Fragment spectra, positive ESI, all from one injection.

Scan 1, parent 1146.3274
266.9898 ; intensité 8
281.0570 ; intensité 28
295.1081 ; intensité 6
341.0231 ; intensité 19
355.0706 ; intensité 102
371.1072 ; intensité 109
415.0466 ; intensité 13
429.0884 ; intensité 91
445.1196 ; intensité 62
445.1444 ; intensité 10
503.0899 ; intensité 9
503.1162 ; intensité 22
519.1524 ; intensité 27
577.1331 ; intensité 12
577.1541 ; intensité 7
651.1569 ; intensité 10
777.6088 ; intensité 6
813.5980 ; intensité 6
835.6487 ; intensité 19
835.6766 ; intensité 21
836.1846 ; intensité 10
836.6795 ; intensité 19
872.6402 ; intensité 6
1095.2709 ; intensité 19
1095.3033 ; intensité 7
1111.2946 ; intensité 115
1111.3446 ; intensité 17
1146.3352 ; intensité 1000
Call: Likely siloxane background ion. Confidence 0.95. Elutes at 8.1 min.

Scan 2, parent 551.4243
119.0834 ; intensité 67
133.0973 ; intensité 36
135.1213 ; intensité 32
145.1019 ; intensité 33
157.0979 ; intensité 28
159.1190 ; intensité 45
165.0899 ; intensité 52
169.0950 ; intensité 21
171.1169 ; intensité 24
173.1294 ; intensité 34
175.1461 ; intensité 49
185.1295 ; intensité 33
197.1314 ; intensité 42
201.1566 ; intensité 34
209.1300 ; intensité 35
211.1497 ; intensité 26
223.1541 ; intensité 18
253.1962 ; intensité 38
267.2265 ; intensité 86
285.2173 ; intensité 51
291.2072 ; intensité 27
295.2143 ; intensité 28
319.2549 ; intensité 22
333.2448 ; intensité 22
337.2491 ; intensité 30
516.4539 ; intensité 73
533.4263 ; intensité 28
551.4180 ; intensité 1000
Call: Small ions: 171.1169 C13H15+, 145.1019 C11H13+. Elutes at 4.7 min.

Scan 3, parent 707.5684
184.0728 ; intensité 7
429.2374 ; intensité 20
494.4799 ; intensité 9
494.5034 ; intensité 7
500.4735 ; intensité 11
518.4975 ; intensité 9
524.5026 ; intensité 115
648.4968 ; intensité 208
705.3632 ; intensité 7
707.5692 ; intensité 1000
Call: Formula candidates: C38H80N2O7P+ (score 0.15, explains 86%). Elutes at 5.4 min.

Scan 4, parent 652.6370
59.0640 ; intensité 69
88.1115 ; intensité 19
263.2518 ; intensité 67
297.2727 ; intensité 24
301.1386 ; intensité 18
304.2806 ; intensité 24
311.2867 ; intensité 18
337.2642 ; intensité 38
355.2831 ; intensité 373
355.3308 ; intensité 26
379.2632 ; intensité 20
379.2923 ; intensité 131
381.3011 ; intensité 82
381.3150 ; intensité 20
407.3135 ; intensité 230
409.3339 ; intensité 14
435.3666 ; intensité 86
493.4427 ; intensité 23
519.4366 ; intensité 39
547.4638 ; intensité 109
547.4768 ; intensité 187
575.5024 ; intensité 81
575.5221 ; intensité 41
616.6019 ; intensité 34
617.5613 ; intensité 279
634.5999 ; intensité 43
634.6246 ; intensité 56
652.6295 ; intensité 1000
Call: Mass differences fit H2O to 634.6246. Small ions: 88.1115 C5H14N+. Elutes at 8.1 min.

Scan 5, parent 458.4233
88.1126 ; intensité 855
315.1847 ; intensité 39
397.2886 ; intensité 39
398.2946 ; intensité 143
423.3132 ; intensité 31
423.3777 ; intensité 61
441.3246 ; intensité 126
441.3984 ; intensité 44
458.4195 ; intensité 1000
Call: Formula candidates: C27H56NO4+ (score 0.43, explains 30%). Small ions: 88.1126 C5H14N+. Elutes at 4.2 min.

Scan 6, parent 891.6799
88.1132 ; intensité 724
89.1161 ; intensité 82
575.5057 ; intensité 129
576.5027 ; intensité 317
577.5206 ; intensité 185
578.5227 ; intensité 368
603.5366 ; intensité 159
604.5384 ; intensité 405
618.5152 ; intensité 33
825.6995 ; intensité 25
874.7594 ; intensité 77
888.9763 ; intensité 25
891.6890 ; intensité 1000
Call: Tentative composition C55H96KO6+. Another ion of the same compound would help confirm this. Confidence 0.57. Elutes at 10.1 min.
Annotated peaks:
  891.6890: C55H96KO6+ precursor
  604.5384: C39H72O4+•
  603.5366: C39H71O4+
  577.5206: C37H69O4+
  576.5027: C39H69K+•
  575.5057: C37H67O4+

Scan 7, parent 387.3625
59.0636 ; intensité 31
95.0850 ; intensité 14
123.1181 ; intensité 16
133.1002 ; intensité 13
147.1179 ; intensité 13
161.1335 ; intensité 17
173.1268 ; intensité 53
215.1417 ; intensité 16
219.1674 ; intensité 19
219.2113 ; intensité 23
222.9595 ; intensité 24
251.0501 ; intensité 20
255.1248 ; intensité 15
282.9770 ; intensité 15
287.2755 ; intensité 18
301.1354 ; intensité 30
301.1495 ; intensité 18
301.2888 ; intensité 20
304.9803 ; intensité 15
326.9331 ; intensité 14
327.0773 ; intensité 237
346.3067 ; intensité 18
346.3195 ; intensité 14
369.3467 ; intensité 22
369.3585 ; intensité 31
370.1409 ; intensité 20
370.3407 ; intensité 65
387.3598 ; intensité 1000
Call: Tentative composition C27H47O+. Elutes at 4.3 min.

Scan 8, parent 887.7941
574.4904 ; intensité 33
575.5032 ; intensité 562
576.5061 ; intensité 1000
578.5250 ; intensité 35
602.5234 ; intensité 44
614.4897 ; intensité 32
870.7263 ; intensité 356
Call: Ion formula C56H104NO6+; adduct and structure open. The selected precursor is its M+1 isotope peak. Elutes at 9.7 min.

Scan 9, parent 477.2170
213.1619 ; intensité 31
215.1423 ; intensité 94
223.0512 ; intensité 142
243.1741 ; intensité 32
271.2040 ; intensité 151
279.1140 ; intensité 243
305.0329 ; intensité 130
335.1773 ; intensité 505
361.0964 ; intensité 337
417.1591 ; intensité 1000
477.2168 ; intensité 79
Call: Formula candidates: C31H29N2O3+ (score 0.19, explains 85%). Elutes at 4.6 min.

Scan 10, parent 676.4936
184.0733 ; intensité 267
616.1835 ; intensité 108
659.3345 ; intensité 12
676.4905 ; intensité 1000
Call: C36H71NO8P+; most likely C36H70NO8P as [M+H]+. No structure assigned. Confidence 0.90. Elutes at 4.8 min.
Annotated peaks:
  676.4905: C36H71NO8P+ precursor
  184.0733: C5H15NO4P+

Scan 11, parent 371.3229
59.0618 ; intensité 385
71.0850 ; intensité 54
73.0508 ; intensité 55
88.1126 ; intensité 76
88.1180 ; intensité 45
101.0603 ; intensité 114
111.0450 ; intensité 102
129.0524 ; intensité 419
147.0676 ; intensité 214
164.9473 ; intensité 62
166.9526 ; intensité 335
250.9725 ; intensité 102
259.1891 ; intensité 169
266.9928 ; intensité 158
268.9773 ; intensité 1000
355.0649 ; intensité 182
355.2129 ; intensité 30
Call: Small ions: 101.0603 C5H9O2+, 88.1126 C5H14N+, 71.0850 C5H11+. Elutes at 8.6 min.

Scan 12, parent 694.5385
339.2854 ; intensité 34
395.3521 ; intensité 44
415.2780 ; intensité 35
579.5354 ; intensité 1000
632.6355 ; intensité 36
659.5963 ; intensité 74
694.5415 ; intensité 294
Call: Ion formula C37H77NO8P+; adduct and structure open. Elutes at 8.9 min.

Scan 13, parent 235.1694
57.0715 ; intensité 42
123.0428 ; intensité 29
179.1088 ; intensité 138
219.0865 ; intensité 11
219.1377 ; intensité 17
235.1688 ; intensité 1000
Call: C15H23O2+; most likely C15H22O2 as [M+H]+. No structure assigned. Elutes at 8.1 min.

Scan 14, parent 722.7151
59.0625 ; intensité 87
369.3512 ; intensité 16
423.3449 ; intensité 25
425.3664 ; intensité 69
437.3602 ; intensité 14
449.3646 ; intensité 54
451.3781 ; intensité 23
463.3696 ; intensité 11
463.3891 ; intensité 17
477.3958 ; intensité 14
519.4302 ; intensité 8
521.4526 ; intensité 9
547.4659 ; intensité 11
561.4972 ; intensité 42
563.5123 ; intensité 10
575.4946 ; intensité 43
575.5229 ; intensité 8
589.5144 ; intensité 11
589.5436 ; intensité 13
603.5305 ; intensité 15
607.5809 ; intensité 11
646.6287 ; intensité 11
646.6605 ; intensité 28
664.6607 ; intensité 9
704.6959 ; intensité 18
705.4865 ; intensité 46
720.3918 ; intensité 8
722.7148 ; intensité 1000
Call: No confident match or formula. Elutes at 9.1 min.

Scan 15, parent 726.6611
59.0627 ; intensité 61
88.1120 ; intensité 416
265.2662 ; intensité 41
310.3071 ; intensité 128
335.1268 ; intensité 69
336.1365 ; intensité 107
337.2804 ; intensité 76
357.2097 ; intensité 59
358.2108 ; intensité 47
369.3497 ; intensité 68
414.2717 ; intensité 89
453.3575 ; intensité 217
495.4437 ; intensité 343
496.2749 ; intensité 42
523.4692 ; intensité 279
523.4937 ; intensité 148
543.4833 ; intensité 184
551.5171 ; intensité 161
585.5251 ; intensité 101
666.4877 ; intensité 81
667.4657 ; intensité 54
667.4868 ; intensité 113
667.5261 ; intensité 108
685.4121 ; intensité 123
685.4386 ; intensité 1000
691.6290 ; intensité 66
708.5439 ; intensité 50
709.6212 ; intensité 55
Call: Tentative composition C44H88NO6+. Elutes at 8.8 min.

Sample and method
Species: Homo sapiens
Material: serum
Treatment: subcutaneous leptin
Method: positive mode QTOF
Time: baseline
Clinical group: fatty liver disease (NAFLD)
Title: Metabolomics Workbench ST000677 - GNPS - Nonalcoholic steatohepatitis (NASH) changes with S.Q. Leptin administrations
